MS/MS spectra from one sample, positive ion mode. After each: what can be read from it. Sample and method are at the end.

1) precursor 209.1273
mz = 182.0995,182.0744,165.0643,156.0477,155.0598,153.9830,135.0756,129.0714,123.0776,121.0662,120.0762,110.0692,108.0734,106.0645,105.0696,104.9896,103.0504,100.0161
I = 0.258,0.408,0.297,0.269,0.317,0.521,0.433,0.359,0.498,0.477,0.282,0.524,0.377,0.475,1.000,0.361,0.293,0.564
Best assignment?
The ion at 105.0696 would be the monomer if this is a proton-bound dimer. Fragments with one fitting formula: 106.0645 C7H8N+, 105.0696 C8H9+. Eluted at 1519 s.

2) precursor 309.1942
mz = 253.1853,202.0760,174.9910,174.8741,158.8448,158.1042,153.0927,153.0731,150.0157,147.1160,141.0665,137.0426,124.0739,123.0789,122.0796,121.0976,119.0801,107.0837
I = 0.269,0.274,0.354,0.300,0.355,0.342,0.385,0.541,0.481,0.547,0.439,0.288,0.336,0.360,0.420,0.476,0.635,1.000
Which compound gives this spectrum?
No confident match or formula. Eluted at 1520 s.

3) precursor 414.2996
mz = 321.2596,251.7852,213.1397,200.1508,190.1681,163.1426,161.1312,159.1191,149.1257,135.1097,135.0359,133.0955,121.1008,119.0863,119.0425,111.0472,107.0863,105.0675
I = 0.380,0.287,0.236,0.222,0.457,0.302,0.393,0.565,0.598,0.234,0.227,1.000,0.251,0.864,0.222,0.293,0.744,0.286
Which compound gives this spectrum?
Fragments with one fitting formula: 121.1008 C9H13+, 119.0863 C9H11+, 107.0863 C8H11+. Eluted at 1524 s.

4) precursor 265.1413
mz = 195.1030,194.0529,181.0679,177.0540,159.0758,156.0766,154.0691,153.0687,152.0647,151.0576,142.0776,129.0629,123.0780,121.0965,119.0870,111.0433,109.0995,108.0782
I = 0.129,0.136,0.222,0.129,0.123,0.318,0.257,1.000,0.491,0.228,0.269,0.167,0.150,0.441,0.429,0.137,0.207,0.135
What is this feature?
Fragments with one fitting formula: 156.0766 C6H10N3O2+, 121.0965 C4H13N2O2+. Eluted at 1556 s.

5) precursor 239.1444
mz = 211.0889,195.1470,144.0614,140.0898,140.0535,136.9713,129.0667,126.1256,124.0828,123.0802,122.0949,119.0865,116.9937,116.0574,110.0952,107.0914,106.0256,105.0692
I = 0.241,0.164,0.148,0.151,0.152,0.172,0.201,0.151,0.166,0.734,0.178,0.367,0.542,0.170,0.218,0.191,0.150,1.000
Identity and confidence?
Fragments with one fitting formula: 119.0865 C9H11+, 105.0692 C8H9+. Eluted at 1564 s.

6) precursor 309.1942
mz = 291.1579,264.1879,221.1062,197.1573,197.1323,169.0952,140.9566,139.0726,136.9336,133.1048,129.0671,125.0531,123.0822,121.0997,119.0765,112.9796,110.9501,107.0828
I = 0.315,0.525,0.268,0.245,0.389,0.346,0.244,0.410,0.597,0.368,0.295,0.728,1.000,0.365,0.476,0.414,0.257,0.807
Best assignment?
Not annotated. Eluted at 1565 s.

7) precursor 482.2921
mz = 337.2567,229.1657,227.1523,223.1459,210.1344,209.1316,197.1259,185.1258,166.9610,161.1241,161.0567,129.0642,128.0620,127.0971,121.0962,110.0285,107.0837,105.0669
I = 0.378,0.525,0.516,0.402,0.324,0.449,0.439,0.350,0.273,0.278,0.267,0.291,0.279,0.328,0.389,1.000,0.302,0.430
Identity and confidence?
Fragments with one fitting formula: 121.0962 C4H13N2O2+. Eluted at 1568 s.

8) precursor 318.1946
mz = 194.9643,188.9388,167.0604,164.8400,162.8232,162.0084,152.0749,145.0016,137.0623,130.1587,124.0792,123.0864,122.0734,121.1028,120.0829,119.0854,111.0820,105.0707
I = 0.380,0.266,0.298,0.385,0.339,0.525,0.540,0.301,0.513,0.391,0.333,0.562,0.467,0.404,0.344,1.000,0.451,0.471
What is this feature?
Fragments with one fitting formula: 130.1587 C8H20N+, 119.0854 C9H11+, 105.0707 C8H9+. Eluted at 1582 s.

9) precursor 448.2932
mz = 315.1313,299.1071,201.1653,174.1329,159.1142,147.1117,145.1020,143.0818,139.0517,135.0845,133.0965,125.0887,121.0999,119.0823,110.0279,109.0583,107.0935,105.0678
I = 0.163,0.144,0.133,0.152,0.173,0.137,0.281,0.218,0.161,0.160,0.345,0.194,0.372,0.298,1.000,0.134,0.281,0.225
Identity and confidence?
Fragments with one fitting formula: 145.1020 C11H13+, 133.0965 C5H13N2O2+. Eluted at 1585 s.

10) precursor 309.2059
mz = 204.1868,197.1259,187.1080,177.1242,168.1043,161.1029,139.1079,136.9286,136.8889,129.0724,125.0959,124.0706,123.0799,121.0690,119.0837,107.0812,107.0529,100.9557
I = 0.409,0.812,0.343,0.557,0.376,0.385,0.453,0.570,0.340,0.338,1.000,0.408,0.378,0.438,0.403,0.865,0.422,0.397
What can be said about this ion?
Fragments with one fitting formula: 107.0812 C3H11N2O2+. Eluted at 1587 s.

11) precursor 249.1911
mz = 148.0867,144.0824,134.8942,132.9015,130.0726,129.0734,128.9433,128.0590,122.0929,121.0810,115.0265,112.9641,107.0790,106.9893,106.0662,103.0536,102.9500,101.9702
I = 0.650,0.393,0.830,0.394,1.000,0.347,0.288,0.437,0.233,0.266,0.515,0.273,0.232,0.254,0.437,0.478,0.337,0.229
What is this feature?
Unassigned. Eluted at 1590 s.

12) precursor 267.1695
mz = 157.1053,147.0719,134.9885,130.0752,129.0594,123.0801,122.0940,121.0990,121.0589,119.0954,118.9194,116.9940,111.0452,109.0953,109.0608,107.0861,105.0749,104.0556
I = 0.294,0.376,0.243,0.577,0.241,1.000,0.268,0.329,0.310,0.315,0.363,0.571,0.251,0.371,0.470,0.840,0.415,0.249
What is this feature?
Fragments with one fitting formula: 107.0861 C8H11+. Eluted at 1612 s.

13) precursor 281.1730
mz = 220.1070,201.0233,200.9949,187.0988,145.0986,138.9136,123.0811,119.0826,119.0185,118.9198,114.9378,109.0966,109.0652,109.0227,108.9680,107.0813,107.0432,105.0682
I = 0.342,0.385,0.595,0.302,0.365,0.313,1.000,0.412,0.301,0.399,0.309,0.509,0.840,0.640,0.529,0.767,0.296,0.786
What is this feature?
Fragments with one fitting formula: 107.0813 C3H11N2O2+. Eluted at 1626 s.

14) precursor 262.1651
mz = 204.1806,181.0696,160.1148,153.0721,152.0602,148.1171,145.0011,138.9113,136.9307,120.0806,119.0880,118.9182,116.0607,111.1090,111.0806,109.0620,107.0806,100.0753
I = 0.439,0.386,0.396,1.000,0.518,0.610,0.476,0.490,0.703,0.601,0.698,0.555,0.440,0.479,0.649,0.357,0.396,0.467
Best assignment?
No annotation. Eluted at 1628 s.

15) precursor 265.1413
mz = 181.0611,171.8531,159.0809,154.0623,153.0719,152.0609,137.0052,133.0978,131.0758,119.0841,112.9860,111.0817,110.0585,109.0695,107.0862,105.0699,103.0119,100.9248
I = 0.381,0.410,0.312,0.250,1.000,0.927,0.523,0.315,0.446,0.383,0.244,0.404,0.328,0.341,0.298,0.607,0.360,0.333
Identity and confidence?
Losses from the precursor: C5H8O4 to 133.0978. Fragments with one fitting formula: 107.0862 C8H11+. Eluted at 1632 s.

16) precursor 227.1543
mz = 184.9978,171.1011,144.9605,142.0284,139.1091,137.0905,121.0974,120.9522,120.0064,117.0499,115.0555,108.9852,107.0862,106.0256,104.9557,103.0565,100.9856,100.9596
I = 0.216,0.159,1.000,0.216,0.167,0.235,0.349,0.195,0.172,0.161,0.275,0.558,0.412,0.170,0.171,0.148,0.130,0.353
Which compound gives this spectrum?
Fragments with one fitting formula: 107.0862 C8H11+. Eluted at 1644 s.

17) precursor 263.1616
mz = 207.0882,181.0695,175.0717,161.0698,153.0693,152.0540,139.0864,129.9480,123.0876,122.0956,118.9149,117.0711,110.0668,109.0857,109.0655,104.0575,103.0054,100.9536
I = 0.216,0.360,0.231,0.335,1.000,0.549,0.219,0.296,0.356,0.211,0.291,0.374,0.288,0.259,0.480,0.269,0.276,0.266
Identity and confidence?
Fragments with one fitting formula: 109.0655 C7H9O+. Eluted at 1645 s.

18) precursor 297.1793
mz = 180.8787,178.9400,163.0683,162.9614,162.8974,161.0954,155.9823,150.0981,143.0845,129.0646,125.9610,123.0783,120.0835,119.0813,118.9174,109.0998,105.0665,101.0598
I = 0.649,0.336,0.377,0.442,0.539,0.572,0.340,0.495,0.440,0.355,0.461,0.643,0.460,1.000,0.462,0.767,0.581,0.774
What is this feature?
Fragments with one fitting formula: 119.0813 C4H11N2O2+. Eluted at 1650 s.

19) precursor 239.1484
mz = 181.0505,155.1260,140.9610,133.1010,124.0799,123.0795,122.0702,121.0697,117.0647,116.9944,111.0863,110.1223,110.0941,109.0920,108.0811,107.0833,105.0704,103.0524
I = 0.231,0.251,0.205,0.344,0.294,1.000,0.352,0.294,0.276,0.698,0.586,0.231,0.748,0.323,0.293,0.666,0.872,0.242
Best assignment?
Fragments with one fitting formula: 105.0704 C8H9+. Eluted at 1671 s.

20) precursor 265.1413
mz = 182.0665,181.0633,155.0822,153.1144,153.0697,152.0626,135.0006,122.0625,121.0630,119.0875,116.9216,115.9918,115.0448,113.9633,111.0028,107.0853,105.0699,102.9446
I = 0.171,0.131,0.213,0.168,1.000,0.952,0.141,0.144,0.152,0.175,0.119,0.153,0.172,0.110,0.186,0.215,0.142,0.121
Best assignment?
Best ion formula, uncertain: C13H22NaO4+. Much of the strong signal is not assigned to this ion. Eluted at 1672 s.

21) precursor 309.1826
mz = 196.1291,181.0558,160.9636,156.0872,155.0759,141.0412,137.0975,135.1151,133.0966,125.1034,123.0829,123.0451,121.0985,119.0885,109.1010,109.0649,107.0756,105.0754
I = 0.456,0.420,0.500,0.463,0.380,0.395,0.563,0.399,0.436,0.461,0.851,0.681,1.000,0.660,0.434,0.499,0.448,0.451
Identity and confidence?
Fragments with one fitting formula: 133.0966 C5H13N2O2+, 123.0451 C7H7O2+, 109.1010 C8H13+. Eluted at 1682 s.

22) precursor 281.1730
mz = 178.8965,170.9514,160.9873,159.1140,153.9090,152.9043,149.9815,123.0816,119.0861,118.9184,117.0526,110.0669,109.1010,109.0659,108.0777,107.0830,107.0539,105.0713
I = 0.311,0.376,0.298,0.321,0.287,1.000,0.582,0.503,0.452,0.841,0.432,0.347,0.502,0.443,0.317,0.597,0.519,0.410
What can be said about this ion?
Fragments with one fitting formula: 109.1010 C8H13+. Eluted at 1685 s.

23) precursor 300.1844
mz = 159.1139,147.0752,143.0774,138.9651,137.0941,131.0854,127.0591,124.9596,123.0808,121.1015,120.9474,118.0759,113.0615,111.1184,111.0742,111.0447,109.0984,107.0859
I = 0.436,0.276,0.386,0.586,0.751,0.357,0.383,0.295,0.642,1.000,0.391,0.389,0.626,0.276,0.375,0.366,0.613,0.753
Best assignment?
Fragments with one fitting formula: 121.1015 C9H13+, 107.0859 C8H11+. Eluted at 1690 s.

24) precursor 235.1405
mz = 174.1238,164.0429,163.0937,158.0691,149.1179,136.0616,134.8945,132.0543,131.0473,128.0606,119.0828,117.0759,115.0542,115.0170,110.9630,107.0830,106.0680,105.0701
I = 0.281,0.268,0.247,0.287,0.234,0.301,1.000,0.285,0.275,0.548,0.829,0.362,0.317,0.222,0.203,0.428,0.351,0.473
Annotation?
Not annotated. Eluted at 1707 s.

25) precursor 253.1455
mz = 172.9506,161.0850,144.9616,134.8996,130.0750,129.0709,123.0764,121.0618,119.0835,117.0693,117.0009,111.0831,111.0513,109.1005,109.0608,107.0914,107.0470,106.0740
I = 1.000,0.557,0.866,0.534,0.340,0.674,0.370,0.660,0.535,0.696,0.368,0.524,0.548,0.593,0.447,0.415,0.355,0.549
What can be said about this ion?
Best ion formula, uncertain: C14H21O4+. The call may need more than this one scan. Much of the strong signal is not assigned to this ion. Eluted at 1722 s.

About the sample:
Listed for the study as a whole: rat, mouse
MS platform: 6530 QTOF/MS
Preparation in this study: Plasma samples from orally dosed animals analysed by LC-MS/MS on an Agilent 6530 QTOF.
Time: 2 h
Material: plasma
Dataset: sildenafil oral dosing in vivo data at rat, mouse
Tags: sildenafil, in vivo, oral dosing, rat, mouse
Repository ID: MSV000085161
